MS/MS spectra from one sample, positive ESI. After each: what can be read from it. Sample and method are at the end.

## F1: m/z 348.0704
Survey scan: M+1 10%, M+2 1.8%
strong (>30%): 136.0617 [C5H6N5+] 137.0648
medium (5-30%): 97.0285 [C5H5O2+] 137.0456 [C5H5N4O+] 265.1185 313.1396
weak (<5%): 70.0651 72.0807 [C4H10N+] 84.0809 98.9843 129.1021 152.0563 175.1193 187.1075 [C8H15N2O3+]
Interpretation: [M+H]+ of C10H14N5O7P; best candidate, uncertain: adenosine 5'-monophosphate, Nc1ncnc2c1ncn2C1OC(COP(=O)(O)O)C(O)C1O. Class: Purine nucleotides. Eluted at 1.0 min. CE 30.
Ranked candidates for C10H14N5O7P [M+H]+: adenosine 5'-monophosphate, Nc1ncnc2c1ncn2C1OC(COP(=O)(O)O)C(O)C1O 0.55 | 2'-Adenylic acid, Nc1ncnc2c1ncn2C1OC(CO)C(O)C1OP(=O)(O)O 0.07 | N=c1c2ncn(C3OC(CO)C(O)C3O)c2ncn1P(=O)(O)O 0.04 | 3'-AMP, Nc1ncnc2c1ncn2C1OC(CO)C(OP(=O)(O)O)C1O 0.03 | 7-(5-O-phosphono-ribofuranosyl)-7H-purin-2-amine, N=c1nc2ncn(C3OC(COP(=O)(O)O)C(O)C3O)c2c[nH]1 0.03 | other 0.28

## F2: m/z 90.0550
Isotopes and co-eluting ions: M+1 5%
strong (>30%): 44.0495 [C2H6N+ (CH2O2 lost)] 77.9987 90.0549 [precursor]
medium (5-30%): 42.0339 [C2H4N+ (CH4O2 lost)] 87.0040
weak (<5%): 68.9936 78.9990 82.9965 88.0042
Interpretation: [M+H]+ of C3H7NO2; best candidate, uncertain: Alanine, CC(N)C(=O)O. Class: Carboxylic acids and derivatives. This scan alone may not settle the call. Eluted at 1.0 min. CE 30.
Ranked candidates for C3H7NO2 [M+H]+: Alanine, CC(N)C(=O)O 0.60 | Sarcosine, CNCC(=O)O 0.03 | other 0.37

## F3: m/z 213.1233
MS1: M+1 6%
strong (>30%): 70.0652 [C4H8N+] 213.1235 [precursor]
medium (5-30%): 116.0706 [C5H10NO2+ (C5H7NO lost)]
weak (<5%): 84.0444 84.0809 110.0712 129.1022 130.0498 136.0757
Interpretation: Likely Pro-Pro, O=C(O)C1CCCN1C(=O)C1CCCN1 or a close isomer (C10H16N2O3, [M+H]+). Class: Carboxylic acids and derivatives. Eluted at 1.1 min. CE 30.
Ranked candidates for C10H16N2O3 [M+H]+: Pro-Pro, O=C(O)C1CCCN1C(=O)C1CCCN1 0.74 | other 0.26

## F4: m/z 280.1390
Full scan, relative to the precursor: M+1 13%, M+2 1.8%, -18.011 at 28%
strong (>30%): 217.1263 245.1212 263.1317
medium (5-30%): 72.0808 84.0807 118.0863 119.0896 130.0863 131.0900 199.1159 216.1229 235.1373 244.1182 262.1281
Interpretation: Composition C11H22NO7+; not identified further. Another ion of the same compound would help confirm this. Much of the strong signal is not assigned to this ion. Eluted at 0.9 min. CE 30.

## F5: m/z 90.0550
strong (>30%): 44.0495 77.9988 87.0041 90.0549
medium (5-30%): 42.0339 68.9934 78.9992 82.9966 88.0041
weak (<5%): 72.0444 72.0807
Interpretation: Composition C3H8NO2+; not identified further. Much of the strong signal is not assigned to this ion. The spectrum may be mixed. Eluted at 1.0 min. CE 30.

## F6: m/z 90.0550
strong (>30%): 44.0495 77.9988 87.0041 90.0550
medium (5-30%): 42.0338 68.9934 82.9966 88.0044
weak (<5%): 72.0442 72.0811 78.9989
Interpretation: Likely formula C3H7NO2 ([M+H]+, ion C3H8NO2+). Much of the strong signal is not assigned to this ion. The spectrum may be mixed. Eluted at 1.1 min. CE 30.

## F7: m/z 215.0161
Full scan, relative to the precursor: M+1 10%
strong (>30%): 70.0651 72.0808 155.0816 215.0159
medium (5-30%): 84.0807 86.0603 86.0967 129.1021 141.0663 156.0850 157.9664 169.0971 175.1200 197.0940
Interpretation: No formula scored well. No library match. Eluted at 0.9 min. CE 30.

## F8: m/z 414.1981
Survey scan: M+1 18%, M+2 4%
strong (>30%): 70.0652 [C4H8N+] 189.0870 [C7H13N2O4+] 286.1398 [C12H20N3O5+]
medium (5-30%): 86.0600 [C4H8NO+] 127.0866 [C6H11N2O+] 155.0816 [C7H11N2O2+] 169.0972 [C8H13N2O2+] 171.0764 [C7H11N2O3+] 226.1186 [C10H16N3O3+] 244.1296 [C10H18N3O4+] 301.1507 [C12H21N4O5+] 343.1665
weak (<5%): 147.0764 268.1316
Interpretation: Likely formula C17H27N5O7 ([M+H]+, ion C17H28N5O7+). Eluted at 1.0 min. CE 30.

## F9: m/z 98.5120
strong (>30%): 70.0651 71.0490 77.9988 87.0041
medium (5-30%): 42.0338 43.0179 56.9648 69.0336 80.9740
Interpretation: No formula scored well. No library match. Eluted at 1.1 min. CE 30.

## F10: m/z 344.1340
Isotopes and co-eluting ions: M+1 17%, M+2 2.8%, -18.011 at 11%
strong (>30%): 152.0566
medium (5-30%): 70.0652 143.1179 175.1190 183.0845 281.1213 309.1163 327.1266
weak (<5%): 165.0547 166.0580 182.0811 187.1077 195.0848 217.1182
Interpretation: Composition C15H22NO8+; not identified further. This scan alone may not settle the call. Eluted at 1.0 min. CE 30.

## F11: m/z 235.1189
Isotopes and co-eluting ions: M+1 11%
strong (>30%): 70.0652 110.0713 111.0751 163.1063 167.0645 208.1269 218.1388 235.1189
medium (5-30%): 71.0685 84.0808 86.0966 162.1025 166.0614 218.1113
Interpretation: [M+H]+ of C11H14N4O2; best candidate, uncertain: Cyclo(his-pro), O=C1C(Cc2cnc[nH]2)N=C(O)C2CCCN12. Eluted at 1.0 min. CE 30.

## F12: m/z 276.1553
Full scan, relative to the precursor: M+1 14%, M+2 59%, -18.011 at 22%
strong (>30%): 72.0808 [C4H10N+] 86.0964 [C5H12N+] 173.1285 [C8H17N2O2+] 230.1386 258.1336
medium (5-30%): 127.0391 [C6H7O3+] 129.1023 [C6H13N2O+] 132.1019 [C6H14NO2+] 144.1019 [C7H14NO2+] 159.0764 [C6H11N2O3+] 159.1127 [C7H15N2O2+] 201.1232 [C9H17N2O3+ (C2H5NO2 lost)] 212.1281 248.1497
Interpretation: Likely formula C11H21N3O5 ([M+H]+, ion C11H22N3O5+). Eluted at 1.1 min. CE 30.

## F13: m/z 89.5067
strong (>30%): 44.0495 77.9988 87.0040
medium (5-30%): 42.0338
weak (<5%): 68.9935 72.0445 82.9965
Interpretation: No formula scored well. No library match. The spectrum may be mixed. Eluted at 1.0 min. CE 30.

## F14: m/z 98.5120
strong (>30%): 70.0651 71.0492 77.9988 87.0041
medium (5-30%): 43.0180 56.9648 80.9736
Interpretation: No formula scored well. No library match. Eluted at 1.0 min. CE 30.

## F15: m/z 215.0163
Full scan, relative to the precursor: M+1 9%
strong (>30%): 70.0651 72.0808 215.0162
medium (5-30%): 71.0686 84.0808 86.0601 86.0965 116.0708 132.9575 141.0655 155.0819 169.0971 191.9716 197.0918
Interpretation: No formula scored well. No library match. Eluted at 1.0 min. CE 30.

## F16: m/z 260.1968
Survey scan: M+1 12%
strong (>30%): 84.0808 [C5H10N+]
medium (5-30%): 86.0965 [C5H12N+] 101.1073 [C5H13N2+] 129.1023 [C6H13N2O+] 147.0769 [C5H11N2O3+] 147.1127 [C6H15N2O2+] 243.1703 [C12H23N2O3+ (NH3 lost)] 260.1968 [precursor]
weak (<5%): 72.0808 130.0498 130.0862 [C6H12NO2+] 143.1177 197.1646 225.1589
Interpretation: Tentatively H-Lys-Leu-OH, CC(C)CC(NC(=O)C(N)CCCCN)C(=O)O or a related isomer (C12H25N3O3, [M+H]+). Class: Carboxylic acids and derivatives. Eluted at 1.1 min. CE 30.
Ranked candidates for C12H25N3O3 [M+H]+: H-Lys-Leu-OH, CC(C)CC(NC(=O)C(N)CCCCN)C(=O)O 0.57 | Lysyl-Isoleucine, CCC(C)C(NC(=O)C(N)CCCCN)C(=O)O 0.04 | other 0.39

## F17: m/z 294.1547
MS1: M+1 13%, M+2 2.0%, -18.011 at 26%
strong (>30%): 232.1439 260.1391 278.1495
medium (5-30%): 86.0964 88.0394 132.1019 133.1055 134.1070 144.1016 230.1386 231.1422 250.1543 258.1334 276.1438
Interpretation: Likely formula C12H23NO7 ([M+H]+, ion C12H24NO7+). Much of the strong signal is not assigned to this ion. Eluted at 1.2 min. CE 30.

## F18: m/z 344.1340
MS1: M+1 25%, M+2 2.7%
strong (>30%): 182.0811 [C9H12NO3+] 280.1178 [C14H18NO5+ (CH2O2 + H2O lost)] 308.1128 [C15H18NO6+ (2 H2O lost)] 326.1235 [C15H20NO7+ (H2O lost)]
medium (5-30%): 70.0651 [C4H8N+] 127.0388 [C6H7O3+] 136.0757 [C8H10NO+] 144.0655 [C6H10NO3+] 148.0756 [C9H10NO+] 165.0545 [C9H9O3+] 194.0812 [C10H12NO3+] 260.0909 [C14H14NO4+ (CH8O4 lost)] 262.1069 [C14H16NO4+ (CH6O4 lost)] 298.1293 [C14H20NO6+ (CH2O2 lost)]
Interpretation: Likely N-Fructosyl tyrosine, O=C(O)C(Cc1ccc(O)cc1)NCC1(O)OC(CO)C(O)C1O or a close isomer (C15H21NO8, [M+H]+). Class: Carboxylic acids and derivatives. Eluted at 1.1 min. CE 30.
Ranked candidates for C15H21NO8 [M+H]+: N-Fructosyl tyrosine, O=C(O)C(Cc1ccc(O)cc1)NCC1(O)OC(CO)C(O)C1O 0.27 | N-(1-deoxy-fructopyranos-1-yl)-tyrosine betaine, O=C(O)C(Cc1ccc(O)cc1)NCC1(O)OCC(O)C(O)C1O 0.15 | O=C(O)C(Cc1ccc(O)cc1)NCC(=O)C(O)C(O)C(O)CO 0.03 | other 0.55

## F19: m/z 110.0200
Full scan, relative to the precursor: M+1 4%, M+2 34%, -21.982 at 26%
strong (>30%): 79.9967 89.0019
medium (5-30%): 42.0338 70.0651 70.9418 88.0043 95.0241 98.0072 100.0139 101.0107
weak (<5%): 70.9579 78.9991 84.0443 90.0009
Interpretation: Fragments with one fitting formula: 42.0338 C2H4N+. No formula scored well. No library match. Eluted at 0.9 min. CE 30.

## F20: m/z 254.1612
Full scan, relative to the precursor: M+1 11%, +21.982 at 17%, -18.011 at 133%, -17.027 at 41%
strong (>30%): 194.1287 [C10H16N3O+ (CH4N2O lost)] 195.1127 [C10H15N2O2+ (CH5N3 lost)] 254.1611 [precursor]
medium (5-30%): 237.1348 [C11H17N4O2+ (NH3 lost)]
weak (<5%): 70.0652 84.0807 86.0962 110.0713 [C5H8N3+] 129.1019 156.0766 [C6H10N3O2+ (C5H10N2 lost)] 166.1339 [C9H16N3+ (C2H4N2O2 lost)] 167.1175 [C9H15N2O+ (C2H5N3O lost)] 212.1407 220.1082
Interpretation: Tentatively Verpacamide A, NC(N)=NCCCC1NC(=O)C2CCCN2C1=O or a related isomer (C11H19N5O2, [M+H]+). Class: Carboxylic acids and derivatives. Eluted at 1.0 min. CE 30.
Ranked candidates for C11H19N5O2 [M+H]+: Verpacamide A, NC(N)=NCCCC1NC(=O)C2CCCN2C1=O 0.58 | other 0.42

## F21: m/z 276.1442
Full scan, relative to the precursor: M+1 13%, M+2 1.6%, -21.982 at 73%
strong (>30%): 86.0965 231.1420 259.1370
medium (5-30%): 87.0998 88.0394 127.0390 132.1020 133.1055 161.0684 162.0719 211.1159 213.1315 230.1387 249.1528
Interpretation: Composition C12H22NO6+; not identified further. Another ion of the same compound would help confirm this. Much of the strong signal is not assigned to this ion. Eluted at 1.1 min. CE 30.

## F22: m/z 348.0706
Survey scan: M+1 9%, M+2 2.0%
strong (>30%): 136.0617 [C5H6N5+ protonated adenine]
weak (<5%): 70.0651 84.0807 86.0964 97.0283 98.9843 129.1021 152.0569 164.9948 173.1284 187.1078 213.0151 348.0703 [precursor]
Interpretation: [M+H]+ of C10H14N5O7P, probably adenosine 5'-monophosphate, Nc1ncnc2c1ncn2C1OC(COP(=O)(O)O)C(O)C1O. Class: Purine nucleotides. Eluted at 1.0 min. CE 30.
Ranked candidates for C10H14N5O7P [M+H]+: adenosine 5'-monophosphate, Nc1ncnc2c1ncn2C1OC(COP(=O)(O)O)C(O)C1O 0.81 | other 0.19

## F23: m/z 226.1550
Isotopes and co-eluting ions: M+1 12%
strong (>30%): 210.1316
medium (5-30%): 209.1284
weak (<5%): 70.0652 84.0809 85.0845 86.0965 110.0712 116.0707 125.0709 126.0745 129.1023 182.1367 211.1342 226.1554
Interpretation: Composition C11H20N3O2+; not identified further. This scan alone may not settle the call. Much of the strong signal is not assigned to this ion. Eluted at 1.1 min. CE 30.

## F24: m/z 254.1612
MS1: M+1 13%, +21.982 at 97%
strong (>30%): 194.1287 [C10H16N3O+ (CH4N2O lost)] 195.1126 [C10H15N2O2+ (CH5N3 lost)] 254.1610 [precursor]
medium (5-30%): 237.1345 [C11H17N4O2+ (NH3 lost)]
weak (<5%): 70.0651 113.9640 166.1340 167.1181 [C9H15N2O+ (C2H5N3O lost)] 185.1044 209.1414 212.1393 [C10H18N3O2+ (CH2N2 lost)] 220.1082
Interpretation: Tentatively Verpacamide A, NC(N)=NCCCC1NC(=O)C2CCCN2C1=O or a related isomer (C11H19N5O2, [M+H]+). Class: Carboxylic acids and derivatives. Eluted at 1.1 min. CE 30.
Ranked candidates for C11H19N5O2 [M+H]+: Verpacamide A, NC(N)=NCCCC1NC(=O)C2CCCN2C1=O 0.59 | other 0.41

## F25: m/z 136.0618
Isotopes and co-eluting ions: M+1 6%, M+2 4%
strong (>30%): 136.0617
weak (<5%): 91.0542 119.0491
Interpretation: Composition C5H6N5+; not identified further. Possibly formed in the source. Eluted at 0.9 min. CE 30.

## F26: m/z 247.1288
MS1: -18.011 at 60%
strong (>30%): 72.0808 [C4H10N+] 118.0862 [C5H12NO2+] 183.1128 [C9H15N2O2+ (CH2O2 + H2O lost)] 229.1182 [C10H17N2O4+ (H2O lost)]
medium (5-30%): 73.0841 84.0444 [C4H6NO+] 86.0965 [C5H12N+] 102.0549 [C4H8NO2+] 129.1023 [C6H13N2O+] 130.1060 211.1077 [C10H15N2O3+ (2 H2O lost)]
weak (<5%): 155.1176 158.1011 230.1394
Interpretation: Tentatively H-glu-val-oh, CC(C)C(NC(=O)C(N)CCC(=O)O)C(=O)O or a related isomer (C10H18N2O5, [M+H]+). Class: Carboxylic acids and derivatives. Eluted at 1.1 min. CE 30.
Ranked candidates for C10H18N2O5 [M+H]+: H-glu-val-oh, CC(C)C(NC(=O)C(N)CCC(=O)O)C(=O)O 0.64 | gamma-glutamylvaline, CC(C)C(NC(=O)CCC(N)C(=O)O)C(=O)O 0.04 | other 0.32

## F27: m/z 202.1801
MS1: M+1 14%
strong (>30%): 202.1799 [precursor]
medium (5-30%): 62.0600 [C2H8NO+] 102.0913 [C5H12NO+]
weak (<5%): 60.0442 70.0650 72.0808 84.0809 85.0648 [C5H9O+] 86.0964 [C5H12N+] 116.0705 123.1168 [C9H15+ (C2H9NO2 lost)] 129.1020 146.1176 [C7H16NO2+ (C4H8 lost)] 175.1188
Interpretation: [M+H]+ of C11H23NO2, probably 4-Hydroxy-1-(2-hydroxyethyl)-2,2,6,6-tetramethylpiperidine, CC1(C)CC(O)CC(C)(C)N1CCO. Eluted at 0.9 min. CE 30.
Ranked candidates for C11H23NO2 [M+H]+: 4-Hydroxy-1-(2-hydroxyethyl)-2,2,6,6-tetramethylpiperidine, CC1(C)CC(O)CC(C)(C)N1CCO 0.78 | 1-(2-hydroxyethyl)-2,2,5,6-tetramethylpiperidin-4-ol, CC1C(O)CC(C)(C)N(CCO)C1C 0.04 | 1-(2-hydroxyethyl)-2,2,5,5-tetramethylpiperidin-4-ol, CC1(C)CN(CCO)C(C)(C)CC1O 0.04 | other 0.14

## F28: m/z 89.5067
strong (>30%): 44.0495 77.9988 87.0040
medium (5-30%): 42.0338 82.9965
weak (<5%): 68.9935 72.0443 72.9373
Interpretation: No formula scored well. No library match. Eluted at 1.1 min. CE 30.

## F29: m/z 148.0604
strong (>30%): 58.0652 [C3H8N+ (C2H2O4 lost)] 84.0444 [C4H6NO+ (CH2O2 + H2O lost)] 102.0550 [C4H8NO2+ (CH2O2 lost)] 102.0913 120.0808 130.0499 [C5H8NO3+ (H2O lost)]
medium (5-30%): 56.0495 [C3H6N+ (C2H4O4 lost)] 74.0237 [C2H4NO2+ (C3H6O2 lost)] 74.0601 [C3H8NO+ (C2H2O3 lost)] 84.0808 130.0862 148.0606 [precursor]
weak (<5%): 85.0840 121.0843
Interpretation: [M+H]+ of C5H9NO4, probably glutamic acid, NC(CCC(=O)O)C(=O)O. Class: Carboxylic acids and derivatives. The spectrum may be mixed. Eluted at 1.0 min. CE 30.
Ranked candidates for C5H9NO4 [M+H]+: glutamic acid, NC(CCC(=O)O)C(=O)O 0.82 | other 0.18

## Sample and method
Organism: Lacticaseibacillus casei
Acquired on: Thermo Orbitrap Exploris 120
Genotype: wild type
Medium: MRS
Time: 2 hours
Material: bacterial cells
Treatment: hydrogen peroxide oxidative stress
Dose: 1.5 mM
Method: positive ion mode, reversed phase
Project: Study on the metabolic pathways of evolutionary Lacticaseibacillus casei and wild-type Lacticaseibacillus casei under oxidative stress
